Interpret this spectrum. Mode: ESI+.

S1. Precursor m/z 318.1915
79.054 3
81.070 14 C6H9+
91.054 4 C7H7+
93.070 16 C7H9+
95.049 26 C6H7O+
95.086 5 C7H11+
97.028 2
97.065 2
99.044 9 C5H7O2+
105.070 5 C8H9+
107.086 59 C8H11+
108.093 5
109.065 6 C7H9O+
109.101 15 C8H13+
110.073 100
111.080 3
119.086 2
121.101 6
123.081 5
123.117 62 C9H15+ (C6H13NO6 lost)
125.096 2
131.086 3
133.101 8
139.112 2
151.112 11 C10H15O+ (C5H13NO5 lost)
153.091 2
168.115 3
169.122 8 C10H17O2+ (C5H11NO4 lost)
Result: Best ion formula, uncertain: C15H28NO6+. Retention 7.7 min.

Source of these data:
Source given for the study: environmental samples
Mass spectrometer: Q Exactive
Material: aerosol filter extract
Project: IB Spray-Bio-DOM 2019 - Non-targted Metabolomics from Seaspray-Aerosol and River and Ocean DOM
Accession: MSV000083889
